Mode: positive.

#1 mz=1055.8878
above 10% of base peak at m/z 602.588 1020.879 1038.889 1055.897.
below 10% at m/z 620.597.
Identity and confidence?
Tentative composition C66H119O9+. Another ion of the same compound would help confirm this. Confidence 0.60. RT 9.8 min.

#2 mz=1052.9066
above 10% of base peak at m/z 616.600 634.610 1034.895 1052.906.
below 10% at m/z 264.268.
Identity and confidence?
Likely formula C63H121NO10 ([M+H]+, ion C63H122NO10+). Confidence 0.97. RT 9.9 min.
Ranked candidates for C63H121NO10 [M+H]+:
CCCCCCCCCCCCC=CC(O)C(COC1OC(CO)C(O)C(O)C1OC(=O)CCCCCCCCCCCCCCC)NC(=O)C(O)CCCCCCCCCCCCCCCCCCCCCC (0.18)
CCCCCCCCCCCCCC=CC(O)C(COC1OC(CO)C(O)C(O)C1OC(=O)CCCCCCCCCCCCCCC)NC(=O)C(O)CCCCCCCCCCCCCCCCCCCCC (in silico) (0.08)
other (0.74)

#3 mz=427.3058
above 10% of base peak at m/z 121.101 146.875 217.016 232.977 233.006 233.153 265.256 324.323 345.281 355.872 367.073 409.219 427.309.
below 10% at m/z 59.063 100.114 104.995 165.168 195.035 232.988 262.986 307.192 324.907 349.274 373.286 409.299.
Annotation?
Losses from the precursor: C6H10O5 to 265.256. Small ions: 121.101 C9H13+. No confident formula. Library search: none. RT 9.9 min.

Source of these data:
Sample origin: Mus musculus
Time: 36 weeks of age
Strain: BKS (C57BLKS/J)
Material: sciatic nerve
Method: QTOF positive mode
Genotype: wild type
Treatment: high-fat diet (54% kcal lard)
Data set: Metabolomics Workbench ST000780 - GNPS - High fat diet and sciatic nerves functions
